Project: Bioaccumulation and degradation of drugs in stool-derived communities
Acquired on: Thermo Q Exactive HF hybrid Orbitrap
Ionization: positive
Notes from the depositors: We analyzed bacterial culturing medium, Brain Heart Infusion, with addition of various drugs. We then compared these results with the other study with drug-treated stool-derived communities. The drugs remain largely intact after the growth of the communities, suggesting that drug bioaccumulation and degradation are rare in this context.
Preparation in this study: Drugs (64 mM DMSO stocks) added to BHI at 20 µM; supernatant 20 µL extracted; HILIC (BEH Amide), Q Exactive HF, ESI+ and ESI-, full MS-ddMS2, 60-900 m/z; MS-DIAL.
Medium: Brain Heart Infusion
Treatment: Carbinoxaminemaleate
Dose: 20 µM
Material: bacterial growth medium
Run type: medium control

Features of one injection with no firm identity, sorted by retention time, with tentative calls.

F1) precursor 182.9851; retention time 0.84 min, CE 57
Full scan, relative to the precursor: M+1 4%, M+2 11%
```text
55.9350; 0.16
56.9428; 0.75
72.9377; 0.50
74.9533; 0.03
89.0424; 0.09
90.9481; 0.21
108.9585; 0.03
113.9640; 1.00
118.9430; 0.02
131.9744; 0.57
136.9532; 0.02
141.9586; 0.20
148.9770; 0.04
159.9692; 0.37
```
Reads as inorganic or metal-containing ion. Estimated probability 0.80.

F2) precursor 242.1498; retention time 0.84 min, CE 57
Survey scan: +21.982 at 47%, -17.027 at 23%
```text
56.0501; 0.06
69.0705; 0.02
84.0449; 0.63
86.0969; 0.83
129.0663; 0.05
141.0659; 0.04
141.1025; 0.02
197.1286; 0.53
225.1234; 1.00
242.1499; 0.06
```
[M+H]+ of C11H19N3O3; a weak lead is CC(C)CC1NC(=O)C(CCC(N)=O)NC1=O or something close to it. Class: Carboxylic acids and derivatives. Estimated probability 0.64.
Structure candidates for C11H19N3O3 [M+H]+, most likely first: CC(C)CC1NC(=O)C(CCC(N)=O)NC1=O 0.64; 3-(5-butan-2-yl-3,6-dioxopiperazin-2-yl)propanamide, CCC(C)C1NC(=O)C(CCC(N)=O)NC1=O (in silico) 0.03; something else 0.33

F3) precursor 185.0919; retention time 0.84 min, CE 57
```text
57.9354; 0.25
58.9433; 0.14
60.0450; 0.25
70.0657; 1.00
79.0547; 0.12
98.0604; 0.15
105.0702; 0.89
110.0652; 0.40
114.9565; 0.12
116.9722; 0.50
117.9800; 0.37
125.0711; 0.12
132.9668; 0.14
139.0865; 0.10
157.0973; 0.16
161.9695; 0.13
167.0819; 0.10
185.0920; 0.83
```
Composition C8H13N2O3+; not identified further. The spectrum may be mixed.

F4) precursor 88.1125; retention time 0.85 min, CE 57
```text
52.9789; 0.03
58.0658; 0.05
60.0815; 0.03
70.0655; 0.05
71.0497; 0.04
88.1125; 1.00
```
Composition C5H14N+; not identified further. This scan alone may not settle the call.

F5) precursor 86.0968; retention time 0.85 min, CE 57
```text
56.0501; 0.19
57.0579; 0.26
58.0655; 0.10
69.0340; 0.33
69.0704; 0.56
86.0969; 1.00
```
Likely formula C5H11N ([M+H]+, ion C5H12N+). Estimated probability 0.86.
Structure candidates for C5H11N [M+H]+, most likely first: Piperidine, C1CCNCC1 0.19; 3-methylbutan-1-imine, CC(C)CC=N 0.10; 2-methylbutan-1-imine, CCC(C)C=N 0.04; something else 0.67

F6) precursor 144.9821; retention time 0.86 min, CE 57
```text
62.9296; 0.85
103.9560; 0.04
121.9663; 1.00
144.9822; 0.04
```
Reads as inorganic or metal-containing ion. Estimated probability 0.80.

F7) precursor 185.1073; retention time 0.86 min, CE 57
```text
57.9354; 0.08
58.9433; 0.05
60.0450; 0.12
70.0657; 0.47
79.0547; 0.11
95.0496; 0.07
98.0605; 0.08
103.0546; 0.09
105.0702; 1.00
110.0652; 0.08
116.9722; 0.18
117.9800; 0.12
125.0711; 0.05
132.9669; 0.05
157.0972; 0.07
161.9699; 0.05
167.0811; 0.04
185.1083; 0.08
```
[M]+ of C12H13N2; a weak lead is 1-[(3-methylphenyl)methyl]pyrazin-1-ium, Cc1cccc(C[n+]2ccncc2)c1 or something close to it. Estimated probability 0.52. The spectrum may be mixed.
Structure candidates for C12H13N2 [M]+, most likely first: 1-[(3-methylphenyl)methyl]pyrazin-1-ium, Cc1cccc(C[n+]2ccncc2)c1 0.43; 1-[(4-methylphenyl)methyl]pyrazin-1-ium, Cc1ccc(C[n+]2ccncc2)cc1 0.14; 1-[(2-methylphenyl)methyl]pyrazin-1-ium, Cc1ccccc1C[n+]1ccncc1 0.07; 1-(2-phenylethyl)pyrazin-1-ium, c1ccc(CC[n+]2ccncc2)cc1 0.04; something else 0.32

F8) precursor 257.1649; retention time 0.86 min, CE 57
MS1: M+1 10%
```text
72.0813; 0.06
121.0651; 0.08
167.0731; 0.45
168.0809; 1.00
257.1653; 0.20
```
[M+H]+ of C16H20N2O; best candidate, uncertain: N,N-dimethyl-2-[phenyl(pyridin-2-yl)methoxy]ethanamine, CN(C)CCOC(c1ccccc1)c1ccccn1. Estimated probability 0.61.
Structure candidates for C16H20N2O [M+H]+, most likely first: N,N-dimethyl-2-[phenyl(pyridin-2-yl)methoxy]ethanamine, CN(C)CCOC(c1ccccc1)c1ccccn1 0.61; something else 0.39

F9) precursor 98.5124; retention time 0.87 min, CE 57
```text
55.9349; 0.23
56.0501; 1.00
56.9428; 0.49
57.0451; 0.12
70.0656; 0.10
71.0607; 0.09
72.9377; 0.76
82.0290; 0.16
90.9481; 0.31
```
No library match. No formula scored well.

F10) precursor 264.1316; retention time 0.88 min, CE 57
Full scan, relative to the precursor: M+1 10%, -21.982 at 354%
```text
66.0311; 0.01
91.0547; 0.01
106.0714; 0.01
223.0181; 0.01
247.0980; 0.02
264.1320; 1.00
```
Composition C11H19N3NaO3+; not identified further. This ion alone may not settle the call.

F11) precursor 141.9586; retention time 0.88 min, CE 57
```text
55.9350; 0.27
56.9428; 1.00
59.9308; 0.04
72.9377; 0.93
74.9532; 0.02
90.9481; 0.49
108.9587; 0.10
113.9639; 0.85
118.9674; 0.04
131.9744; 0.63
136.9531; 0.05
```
Reads as inorganic or metal-containing ion. Estimated probability 0.80.

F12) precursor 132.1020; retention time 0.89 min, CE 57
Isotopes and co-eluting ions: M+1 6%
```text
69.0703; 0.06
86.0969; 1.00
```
Fragment formulas: 86.0969 C5H12N+, 69.0703 C5H9+. Likely formula C6H13NO2 ([M+H]+, ion C6H14NO2+). Class: Carboxylic acids and derivatives. Estimated probability 0.77.
Structure candidates for C6H13NO2 [M+H]+, most likely first: Leucine, CC(C)CC(N)C(=O)O 0.34; Isoleucine, CCC(C)C(N)C(=O)O 0.07; something else 0.59

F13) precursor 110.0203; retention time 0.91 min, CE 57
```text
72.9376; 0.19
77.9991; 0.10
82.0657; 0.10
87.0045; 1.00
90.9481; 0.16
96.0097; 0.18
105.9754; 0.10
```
Likely magnesium adduct ion: MgC2H4N3O+. This scan alone may not settle the call. Estimated probability 0.90.

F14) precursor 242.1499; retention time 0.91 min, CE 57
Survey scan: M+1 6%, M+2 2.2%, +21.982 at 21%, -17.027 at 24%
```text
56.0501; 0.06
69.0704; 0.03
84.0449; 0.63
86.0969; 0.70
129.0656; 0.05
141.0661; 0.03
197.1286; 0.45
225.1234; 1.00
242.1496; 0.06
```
[M+H]+ of C11H19N3O3; a weak lead is CC(C)CC1NC(=O)C(CCC(N)=O)NC1=O or something close to it. Estimated probability 0.64.
Structure candidates for C11H19N3O3 [M+H]+, most likely first: CC(C)CC1NC(=O)C(CCC(N)=O)NC1=O 0.64; 3-(5-butan-2-yl-3,6-dioxopiperazin-2-yl)propanamide, CCC(C)C1NC(=O)C(CCC(N)=O)NC1=O (in silico) 0.03; something else 0.33

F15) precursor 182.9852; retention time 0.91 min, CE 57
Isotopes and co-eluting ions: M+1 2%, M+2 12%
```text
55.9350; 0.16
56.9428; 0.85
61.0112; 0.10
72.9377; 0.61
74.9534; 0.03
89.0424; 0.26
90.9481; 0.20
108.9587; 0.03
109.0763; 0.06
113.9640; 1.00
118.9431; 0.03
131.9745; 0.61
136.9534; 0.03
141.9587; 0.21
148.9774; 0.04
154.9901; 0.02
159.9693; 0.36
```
Reads as inorganic or metal-containing ion. Estimated probability 0.80.

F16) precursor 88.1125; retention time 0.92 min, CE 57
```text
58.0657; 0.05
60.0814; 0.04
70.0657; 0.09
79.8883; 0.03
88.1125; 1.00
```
Fragment formulas: 60.0814 C3H10N+, 58.0657 C3H8N+. Likely formula C5H13N ([M+H]+, ion C5H14N+).

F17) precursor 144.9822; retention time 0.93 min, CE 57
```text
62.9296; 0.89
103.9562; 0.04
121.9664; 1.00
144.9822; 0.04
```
Reads as inorganic or metal-containing ion. Estimated probability 0.80.

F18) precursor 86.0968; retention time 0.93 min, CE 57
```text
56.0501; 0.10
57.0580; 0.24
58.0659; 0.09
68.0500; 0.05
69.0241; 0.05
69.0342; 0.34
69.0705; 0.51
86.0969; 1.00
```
Likely formula C5H11N ([M+H]+, ion C5H12N+). Estimated probability 0.79.
Structure candidates for C5H11N [M+H]+, most likely first: pentan-2-imine, CCCC(C)=N 0.15; Piperidine, C1CCNCC1 0.10; something else 0.75

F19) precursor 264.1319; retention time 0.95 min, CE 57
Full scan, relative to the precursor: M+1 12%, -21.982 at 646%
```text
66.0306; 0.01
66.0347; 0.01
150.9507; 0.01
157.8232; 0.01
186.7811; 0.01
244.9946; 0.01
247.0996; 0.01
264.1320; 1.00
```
Composition C11H19N3NaO3+; not identified further. This ion alone may not settle the call.

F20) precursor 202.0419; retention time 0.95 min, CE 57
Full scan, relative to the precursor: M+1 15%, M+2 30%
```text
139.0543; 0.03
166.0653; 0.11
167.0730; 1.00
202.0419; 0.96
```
Likely formula C12H8ClN ([M+H]+, ion C12H9ClN+). Estimated probability 0.90.

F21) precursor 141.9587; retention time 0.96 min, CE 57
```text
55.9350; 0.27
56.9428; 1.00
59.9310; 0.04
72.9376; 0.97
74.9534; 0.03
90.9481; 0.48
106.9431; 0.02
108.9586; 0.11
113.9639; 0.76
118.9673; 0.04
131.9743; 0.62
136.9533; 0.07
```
Reads as inorganic or metal-containing ion. Estimated probability 0.80.

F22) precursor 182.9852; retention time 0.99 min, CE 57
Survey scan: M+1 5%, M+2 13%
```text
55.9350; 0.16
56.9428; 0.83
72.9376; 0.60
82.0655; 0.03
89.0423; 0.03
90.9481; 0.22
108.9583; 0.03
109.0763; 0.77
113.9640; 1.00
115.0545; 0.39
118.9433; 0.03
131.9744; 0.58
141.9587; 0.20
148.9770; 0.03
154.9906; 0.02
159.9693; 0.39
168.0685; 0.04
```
Reads as inorganic or metal-containing ion. Estimated probability 0.80.

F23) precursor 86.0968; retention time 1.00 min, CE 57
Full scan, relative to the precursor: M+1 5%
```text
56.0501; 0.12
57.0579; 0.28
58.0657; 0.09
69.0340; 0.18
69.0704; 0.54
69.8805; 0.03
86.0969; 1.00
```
Peaks explained: 69.0704 C5H9+, 58.0657 C3H8N+, 56.0501 C3H6N+. Likely formula C5H11N ([M+H]+, ion C5H12N+). Estimated probability 0.79.
Structure candidates for C5H11N [M+H]+, most likely first: pentan-2-imine, CCCC(C)=N 0.15; Piperidine, C1CCNCC1 0.10; something else 0.75

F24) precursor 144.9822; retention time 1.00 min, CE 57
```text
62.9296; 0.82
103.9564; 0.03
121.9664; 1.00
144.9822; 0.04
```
Reads as inorganic or metal-containing ion. Estimated probability 0.80.

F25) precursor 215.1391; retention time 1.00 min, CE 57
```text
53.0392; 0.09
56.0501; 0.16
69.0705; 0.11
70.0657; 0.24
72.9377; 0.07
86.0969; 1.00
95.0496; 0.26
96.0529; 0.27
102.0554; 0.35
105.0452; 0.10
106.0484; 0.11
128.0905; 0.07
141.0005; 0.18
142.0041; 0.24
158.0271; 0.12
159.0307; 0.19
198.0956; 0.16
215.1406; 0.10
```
Likely formula C10H18N2O3 ([M+H]+, ion C10H19N2O3+). Estimated probability 0.76. The spectrum may be mixed.
